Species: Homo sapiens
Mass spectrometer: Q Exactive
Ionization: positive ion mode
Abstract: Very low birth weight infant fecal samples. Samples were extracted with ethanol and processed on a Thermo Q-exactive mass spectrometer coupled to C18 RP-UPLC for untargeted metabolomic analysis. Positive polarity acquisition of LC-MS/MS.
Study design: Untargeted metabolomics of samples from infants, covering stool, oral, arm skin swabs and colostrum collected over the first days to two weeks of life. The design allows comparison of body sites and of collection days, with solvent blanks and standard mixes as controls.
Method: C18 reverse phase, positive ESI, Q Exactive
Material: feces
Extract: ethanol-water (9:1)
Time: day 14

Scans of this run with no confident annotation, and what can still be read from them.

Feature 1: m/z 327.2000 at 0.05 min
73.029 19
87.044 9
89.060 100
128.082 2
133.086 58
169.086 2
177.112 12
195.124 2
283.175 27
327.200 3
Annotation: [M+H]+ of C14H30O8; best candidate, uncertain: heptaethylene glycol, OCCOCCOCCOCCOCCOCCOCCO. Likely class: Organooxygen compounds.
Peak assignments: 327.200 = C14H31O8+ (precursor); 283.175 = C12H27O7+; 177.112 = C8H17O4+; 133.086 = C6H13O3+; 89.060 = C4H9O2+; 87.044 = C4H7O2+; 73.029 = C3H5O2+
Possible structures for C14H30O8 [M+H]+ (probability): 0.59 heptaethylene glycol, OCCOCCOCCOCCOCCOCCOCCO; 0.41 other

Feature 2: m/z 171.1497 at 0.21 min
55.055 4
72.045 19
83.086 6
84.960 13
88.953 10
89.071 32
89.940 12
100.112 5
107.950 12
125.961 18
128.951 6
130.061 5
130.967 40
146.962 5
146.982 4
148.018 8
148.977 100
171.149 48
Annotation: Ion formula probably C9H19N2O+. Much of the strong signal is not assigned to this ion.

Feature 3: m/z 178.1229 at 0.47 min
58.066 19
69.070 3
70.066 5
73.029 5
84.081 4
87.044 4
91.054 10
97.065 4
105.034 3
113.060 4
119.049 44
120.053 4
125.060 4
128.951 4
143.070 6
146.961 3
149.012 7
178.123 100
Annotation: C11H16NO+; most likely C11H16NO as [M]+. No structure assigned.
Peak assignments: 178.123 = C11H16NO+ (precursor); 119.049 = C8H7O+; 105.034 = C7H5O+; 97.065 = C6H9O+; 91.054 = C7H7+; 84.081 = C5H10N+; 70.066 = C4H8N+; 69.070 = C5H9+; 58.066 = C3H8N+
Possible structures for C11H16NO [M]+ (probability): 0.50 trimethyl(phenacyl)azanium, C[N+](C)(C)CC(=O)c1ccccc1; 0.50 other

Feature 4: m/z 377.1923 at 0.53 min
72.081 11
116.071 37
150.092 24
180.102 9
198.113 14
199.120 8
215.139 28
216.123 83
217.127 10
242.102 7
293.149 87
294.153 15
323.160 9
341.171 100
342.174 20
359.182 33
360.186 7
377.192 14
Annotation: C16H29N2O8+; most likely C16H28N2O8 as [M+H]+. No structure assigned. Likely class: Carboxylic acids and derivatives.
Peak assignments: 377.192 = C16H29N2O8+ (precursor); 359.182 = C16H27N2O7+; 341.171 = C16H25N2O6+; 323.160 = C16H23N2O5+; 293.149 = C15H21N2O4+; 242.102 = C11H16NO5+; 216.123 = C10H18NO4+; 215.139 = C10H19N2O3+; 198.113 = C10H16NO3+; 180.102 = C10H14NO2+; 150.092 = C9H12NO+; 116.071 = C5H10NO2+; 72.081 = C4H10N+
Possible structures for C16H28N2O8 [M+H]+ (probability): 0.09 CC(C)C(NCC(=O)C(O)C(O)C(O)CO)C(=O)N1CCCC1C(=O)O (in silico); 0.05 CC(C)C(NCC1(O)OC(CO)C(O)C1O)C(=O)N1CCCC1C(=O)O (in silico); 0.86 other

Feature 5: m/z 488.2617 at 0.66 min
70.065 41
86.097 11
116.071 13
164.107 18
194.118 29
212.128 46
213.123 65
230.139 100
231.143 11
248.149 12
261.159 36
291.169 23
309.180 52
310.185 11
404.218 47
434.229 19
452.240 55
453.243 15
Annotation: C22H38N3O9+; most likely C22H37N3O9 as [M+H]+. No structure assigned.
Peak assignments: 452.240 = C22H34N3O7+; 434.229 = C22H32N3O6+; 404.218 = C21H30N3O5+; 309.180 = C16H25N2O4+; 291.169 = C16H23N2O3+; 261.159 = C15H21N2O2+; 248.149 = C11H22NO5+; 230.139 = C11H20NO4+; 213.123 = C10H17N2O3+; 212.128 = C11H18NO3+; 194.118 = C11H16NO2+; 164.107 = C10H14NO+; 116.071 = C5H10NO2+; 86.097 = C5H12N+; 70.065 = C4H8N+
Possible structures for C22H37N3O9 [M+H]+ (probability): 0.09 CC(C)CC(NCC(=O)C(O)C(O)C(O)CO)C(=O)N1CCCC1C(=O)N1CCCC1C(=O)O (in silico); 0.05 CCC(C)C(NCC(=O)C(O)C(O)C(O)CO)C(=O)N1CCCC1C(=O)N1CCCC1C(=O)O (in silico); 0.86 other

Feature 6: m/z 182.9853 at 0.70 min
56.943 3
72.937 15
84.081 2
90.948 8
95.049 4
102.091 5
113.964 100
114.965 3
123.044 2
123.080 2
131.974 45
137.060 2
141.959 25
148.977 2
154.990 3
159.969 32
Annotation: Reads as inorganic or metal-containing ion.

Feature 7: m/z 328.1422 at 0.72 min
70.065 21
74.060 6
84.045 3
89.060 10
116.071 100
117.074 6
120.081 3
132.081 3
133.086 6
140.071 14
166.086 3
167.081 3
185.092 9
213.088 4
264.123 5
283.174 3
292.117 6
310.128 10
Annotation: By mass alone: 116.071 C5H10NO2+, 89.060 C4H9O2+, 74.060 C3H8NO+, 70.065 C4H8N+. Commonly read as 70.065 (proline immonium), though other structures fit. Formula candidates: C15H23ClN3O3+ 0.18. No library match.

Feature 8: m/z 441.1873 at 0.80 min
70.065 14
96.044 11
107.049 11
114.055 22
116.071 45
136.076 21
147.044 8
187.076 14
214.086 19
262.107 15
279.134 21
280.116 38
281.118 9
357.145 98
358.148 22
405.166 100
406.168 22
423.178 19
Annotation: C20H29N2O9+; most likely C20H28N2O9 as [M+H]+. No structure assigned.
Peak assignments: 423.178 = C20H27N2O8+; 405.166 = C20H25N2O7+; 357.145 = C19H21N2O5+; 280.116 = C14H18NO5+; 279.134 = C14H19N2O4+; 262.107 = C14H16NO4+; 214.086 = C13H12NO2+; 187.076 = C12H11O2+; 147.044 = C9H7O2+; 136.076 = C8H10NO+; 116.071 = C5H10NO2+; 114.055 = C5H8NO2+; 107.049 = C7H7O+; 96.044 = C5H6NO+; 70.065 = C4H8N+
Possible structures for C20H28N2O9 [M+H]+ (probability): 0.09 O=C(CNC(Cc1ccc(O)cc1)C(=O)N1CCCC1C(=O)O)C(O)C(O)C(O)CO (in silico); 0.05 O=C(O)C1CCCN1C(=O)C(Cc1ccc(O)cc1)NCC1(O)OC(CO)C(O)C1O (in silico); 0.86 other

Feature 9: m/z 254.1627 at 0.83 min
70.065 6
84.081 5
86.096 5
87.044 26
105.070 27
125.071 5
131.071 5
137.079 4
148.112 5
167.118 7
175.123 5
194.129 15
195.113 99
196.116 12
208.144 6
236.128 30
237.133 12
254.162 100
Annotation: C11H20N5O2+; most likely C11H19N5O2 as [M+H]+. No structure assigned.
Peak assignments: 254.162 = C11H20N5O2+ (precursor); 236.128 = C11H16N4O2+•; 195.113 = C10H15N2O2+; 194.129 = C10H16N3O+; 167.118 = C9H15N2O+; 125.071 = C6H9N2O+; 105.070 = C8H9+; 87.044 = C4H7O2+; 86.096 = C5H12N+; 84.081 = C5H10N+; 70.065 = C4H8N+
Possible structures for C11H19N5O2 [M+H]+ (probability): 0.39 Verpacamide A, NC(N)=NCCCC1NC(=O)C2CCCN2C1=O; 0.61 other

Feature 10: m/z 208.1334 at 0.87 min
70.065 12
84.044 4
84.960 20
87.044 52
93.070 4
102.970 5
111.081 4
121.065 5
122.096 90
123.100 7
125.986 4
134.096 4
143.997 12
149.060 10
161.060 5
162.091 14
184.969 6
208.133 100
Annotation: C12H18NO2+; most likely C12H18NO2 as [M]+. No structure assigned.
Peak assignments: 208.133 = C12H18NO2+ (precursor); 162.091 = C10H12NO+; 149.060 = C9H9O2+; 134.096 = C9H12N+; 122.096 = C8H12N+; 121.065 = C8H9O+; 111.081 = C7H11O+; 93.070 = C7H9+; 87.044 = C4H7O2+; 84.044 = C4H6NO+; 70.065 = C4H8N+
Possible structures for C12H18NO2 [M]+ (probability): 0.35 4-(2,4,6-trimethylpyridin-1-ium-1-yl)butanoic acid, Cc1cc(C)[n+](CCCC(=O)O)c(C)c1; 0.65 other

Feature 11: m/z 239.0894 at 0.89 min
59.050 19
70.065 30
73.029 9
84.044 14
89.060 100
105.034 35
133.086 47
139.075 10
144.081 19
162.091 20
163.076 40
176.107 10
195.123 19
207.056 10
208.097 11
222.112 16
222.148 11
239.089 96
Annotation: By mass alone: 144.081 C10H10N+, 89.060 C4H9O2+, 84.044 C4H6NO+, 73.029 C3H5O2+, 70.065 C4H8N+, 59.050 C3H7O+. Commonly read as 89.060 (polyethylene glycol unit), 70.065 (proline immonium), though other structures fit. No confident formula. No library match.

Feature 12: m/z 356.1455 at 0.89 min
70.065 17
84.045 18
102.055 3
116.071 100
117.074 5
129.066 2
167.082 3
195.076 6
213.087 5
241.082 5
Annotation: C15H22N3O7+; most likely C15H21N3O7 as [M+H]+. No structure assigned.
Peak assignments: 241.082 = C10H13N2O5+; 213.087 = C9H13N2O4+; 195.076 = C9H11N2O3+; 116.071 = C5H10NO2+; 84.045 = C4H6NO+; 70.065 = C4H8N+
Possible structures (probability): 0.18 Glu-Glu-Pro, NC(CCC(=O)O)C(=O)NC(CCC(=O)O)C(=O)N1CCCC1C(=O)O as [M+H-H2O]+; 0.13 O=C(O)CCC(NC(=O)C1CCC(=O)N1)C(=O)N1CCCC1C(=O)O as [M+H]+ (in silico); 0.69 other

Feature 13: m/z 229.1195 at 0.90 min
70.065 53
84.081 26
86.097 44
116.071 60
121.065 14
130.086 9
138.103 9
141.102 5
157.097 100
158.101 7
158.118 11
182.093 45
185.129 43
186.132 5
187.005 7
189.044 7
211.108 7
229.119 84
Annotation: C10H17N2O4+; most likely C10H16N2O4 as [M+H]+. No structure assigned. This scan alone may not settle the call.
Peak assignments: 229.119 = C10H17N2O4+ (precursor); 211.108 = C10H15N2O3+; 185.129 = C9H17N2O2+; 158.118 = C8H16NO2+; 157.097 = C7H13N2O2+; 141.102 = C7H13N2O+; 130.086 = C6H12NO2+; 121.065 = C8H9O+; 116.071 = C5H10NO2+; 86.097 = C5H12N+; 84.081 = C5H10N+; 70.065 = C4H8N+
Possible structures for C10H16N2O4 [M+H]+ (probability): 0.17 Pyroglutamylvaline, CC(C)C(NC(=O)C1CCC(=O)N1)C(=O)O; 0.03 Hydroxyprolyl-Proline, O=C(O)C1CCCN1C(=O)C1CC(O)CN1; 0.80 other

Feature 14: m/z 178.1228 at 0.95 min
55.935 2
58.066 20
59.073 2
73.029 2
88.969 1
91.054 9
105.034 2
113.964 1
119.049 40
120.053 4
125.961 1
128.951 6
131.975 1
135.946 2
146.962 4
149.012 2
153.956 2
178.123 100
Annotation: C11H16NO+; most likely C11H16NO as [M]+. No structure assigned.
Peak assignments: 178.123 = C11H16NO+ (precursor); 119.049 = C8H7O+; 105.034 = C7H5O+; 91.054 = C7H7+; 58.066 = C3H8N+
Possible structures for C11H16NO [M]+ (probability): 0.52 trimethyl(phenacyl)azanium, C[N+](C)(C)CC(=O)c1ccccc1; 0.48 other

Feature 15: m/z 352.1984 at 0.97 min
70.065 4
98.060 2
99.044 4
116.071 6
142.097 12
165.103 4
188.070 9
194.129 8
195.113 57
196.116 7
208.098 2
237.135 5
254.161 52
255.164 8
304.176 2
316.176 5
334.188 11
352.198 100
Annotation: Precursor loses H2O to 334.188. Formula candidates: C16H26N5O4+ 0.78. If right, neutral C16H25N5O4, [M+H]+. Assuming C16H26N5O4+: main product ions: 334.188 C16H24N5O3+, 316.176 C16H22N5O2+, 254.161 C11H20N5O2+, 237.135 C11H17N4O2+, 195.113 C10H15N2O2+, 194.129 C10H16N3O+, 188.070 C11H10NO2+, 165.103 C9H13N2O+, 142.097 C6H12N3O+, 116.071 C5H10NO2+, 99.044 C5H7O2+, 70.065 C4H8N+. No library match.

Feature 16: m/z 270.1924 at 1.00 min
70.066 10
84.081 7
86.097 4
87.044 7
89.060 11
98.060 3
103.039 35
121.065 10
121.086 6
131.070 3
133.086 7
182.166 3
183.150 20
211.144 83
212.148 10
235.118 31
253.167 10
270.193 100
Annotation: Ion formula probably C12H24N5O2+.
Peak assignments: 270.193 = C12H24N5O2+ (precursor); 253.167 = C12H21N4O2+; 211.144 = C11H19N2O2+; 183.150 = C10H19N2O+; 121.065 = C8H9O+; 98.060 = C5H8NO+; 87.044 = C4H7O2+; 86.097 = C5H12N+; 84.081 = C5H10N+; 70.066 = C4H8N+
Possible structures for C12H23N5O2 [M+H]+ (probability): 0.30 cyclo(L-Leu-Arg), CC(C)CC1NC(=O)C(CCCNC(=N)N)NC1=O; 0.05 CCC(C)C1NC(=O)C(CCCNC(=N)N)NC1=O (in silico); 0.65 other

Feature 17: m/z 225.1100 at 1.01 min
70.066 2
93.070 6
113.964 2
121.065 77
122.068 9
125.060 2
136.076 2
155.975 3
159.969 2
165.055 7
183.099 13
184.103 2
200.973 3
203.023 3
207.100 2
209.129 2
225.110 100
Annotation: C10H18NaO4+; most likely C10H18O4 as [M+Na]+. No structure assigned.
Peak assignments: 225.110 = C10H18NaO4+ (precursor); 183.099 = C8H16NaO3+; 121.065 = C8H9O+; 93.070 = C7H9+

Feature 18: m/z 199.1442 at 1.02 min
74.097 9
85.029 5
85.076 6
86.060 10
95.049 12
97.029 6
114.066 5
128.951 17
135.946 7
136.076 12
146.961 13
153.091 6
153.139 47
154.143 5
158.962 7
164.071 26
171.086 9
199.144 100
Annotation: C10H19N2O2+; most likely C10H18N2O2 as [M+H]+. No structure assigned.
Peak assignments: 199.144 = C10H19N2O2+ (precursor); 153.139 = C9H17N2+; 153.091 = C9H13O2+; 136.076 = C8H10NO+; 97.029 = C5H5O2+; 95.049 = C6H7O+; 86.060 = C4H8NO+; 85.076 = C4H9N2+; 85.029 = C4H5O2+; 74.097 = C4H12N+

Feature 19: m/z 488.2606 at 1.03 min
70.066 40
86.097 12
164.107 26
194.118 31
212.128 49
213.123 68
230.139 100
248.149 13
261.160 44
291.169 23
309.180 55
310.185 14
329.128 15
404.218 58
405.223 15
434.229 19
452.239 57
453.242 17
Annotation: C22H38N3O9+; most likely C22H37N3O9 as [M+H]+. No structure assigned.
Peak assignments: 452.239 = C22H34N3O7+; 434.229 = C22H32N3O6+; 404.218 = C21H30N3O5+; 309.180 = C16H25N2O4+; 291.169 = C16H23N2O3+; 261.160 = C15H21N2O2+; 248.149 = C11H22NO5+; 230.139 = C11H20NO4+; 213.123 = C10H17N2O3+; 212.128 = C11H18NO3+; 194.118 = C11H16NO2+; 164.107 = C10H14NO+; 86.097 = C5H12N+; 70.066 = C4H8N+
Possible structures for C22H37N3O9 [M+H]+ (probability): 0.09 CC(C)CC(NCC(=O)C(O)C(O)C(O)CO)C(=O)N1CCCC1C(=O)N1CCCC1C(=O)O (in silico); 0.05 CCC(C)C(NCC(=O)C(O)C(O)C(O)CO)C(=O)N1CCCC1C(=O)N1CCCC1C(=O)O (in silico); 0.86 other

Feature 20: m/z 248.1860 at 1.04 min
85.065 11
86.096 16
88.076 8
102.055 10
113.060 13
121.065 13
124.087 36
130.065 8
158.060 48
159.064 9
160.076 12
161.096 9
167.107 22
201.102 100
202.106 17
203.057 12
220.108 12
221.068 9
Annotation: Ion formula probably C12H26NO4+. This scan alone may not settle the call.

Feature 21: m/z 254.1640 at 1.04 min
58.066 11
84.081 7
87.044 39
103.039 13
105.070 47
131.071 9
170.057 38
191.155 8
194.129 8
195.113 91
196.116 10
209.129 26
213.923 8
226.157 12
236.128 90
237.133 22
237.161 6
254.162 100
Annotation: By mass alone: 105.070 C8H9+, 84.081 C5H10N+, 58.066 C3H8N+. No confident formula. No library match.

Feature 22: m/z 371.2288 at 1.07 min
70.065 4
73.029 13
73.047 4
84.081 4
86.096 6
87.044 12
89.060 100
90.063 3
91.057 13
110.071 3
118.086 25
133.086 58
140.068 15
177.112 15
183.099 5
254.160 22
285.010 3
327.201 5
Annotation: Likely Octaethylene glycol, OCCOCCOCCOCCOCCOCCOCCOCCO (C16H34O9, [M+H]+). This scan alone may not settle the call.
Peak assignments: 327.201 = C14H31O8+; 177.112 = C8H17O4+; 133.086 = C6H13O3+; 89.060 = C4H9O2+; 87.044 = C4H7O2+; 73.029 = C3H5O2+
Possible structures for C16H34O9 [M+H]+ (probability): 0.81 Octaethylene glycol, OCCOCCOCCOCCOCCOCCOCCOCCO; 0.19 other

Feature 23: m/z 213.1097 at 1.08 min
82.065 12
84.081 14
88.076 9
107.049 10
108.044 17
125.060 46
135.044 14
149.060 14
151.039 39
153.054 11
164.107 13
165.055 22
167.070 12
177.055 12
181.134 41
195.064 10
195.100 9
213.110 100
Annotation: Precursor loses H2O to 195.100. By mass alone: 88.076 C4H10NO+, 84.081 C5H10N+, 82.065 C5H8N+. Commonly read as 84.081 (lysine or pipecolate immonium), though other structures fit. No confident formula. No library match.

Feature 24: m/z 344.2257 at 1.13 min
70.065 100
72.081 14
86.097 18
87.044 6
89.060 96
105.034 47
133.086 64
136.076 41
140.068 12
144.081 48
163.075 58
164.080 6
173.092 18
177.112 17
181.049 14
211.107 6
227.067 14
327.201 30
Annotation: Ion formula probably C14H34NO8+. Likely class: Organooxygen compounds. This scan alone may not settle the call.
Peak assignments: 327.201 = C14H31O8+; 177.112 = C8H17O4+; 163.075 = C10H11O2+; 133.086 = C6H13O3+; 105.034 = C7H5O+; 89.060 = C4H9O2+; 87.044 = C4H7O2+

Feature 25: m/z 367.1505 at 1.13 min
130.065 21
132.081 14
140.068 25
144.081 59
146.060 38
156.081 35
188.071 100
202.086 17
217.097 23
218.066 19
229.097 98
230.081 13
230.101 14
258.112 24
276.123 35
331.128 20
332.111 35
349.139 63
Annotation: Likely 1-beta-D-Glucopyranosyl-L-tryptophan, NC(Cc1cn(C2OC(CO)C(O)C(O)C2O)c2ccccc12)C(=O)O or a close isomer (C17H22N2O7, [M+H]+).
Peak assignments: 349.139 = C17H21N2O6+; 332.111 = C17H18NO6+; 331.128 = C17H19N2O5+; 276.123 = C15H18NO4+; 258.112 = C15H16NO3+; 230.081 = C13H12NO3+; 229.097 = C13H13N2O2+; 218.066 = C8H12NO6+; 217.097 = C12H13N2O2+; 202.086 = C12H12NO2+; 188.071 = C11H10NO2+; 156.081 = C11H10N+; 146.060 = C9H8NO+; 144.081 = C10H10N+; 132.081 = C9H10N+; 130.065 = C9H8N+
Possible structures for C17H22N2O7 [M+H]+ (probability): 0.30 Tryptophan 2-C-mannoside, NC(Cc1c(C2OC(CO)C(O)C(O)C2O)[nH]c2ccccc12)C(=O)O; 0.22 1-beta-D-Glucopyranosyl-L-tryptophan, NC(Cc1cn(C2OC(CO)C(O)C(O)C2O)c2ccccc12)C(=O)O; 0.03 O=C(O)C1Cc2c([nH]c3ccccc23)C(C(O)C(O)C(O)C(O)CO)N1; 0.45 other
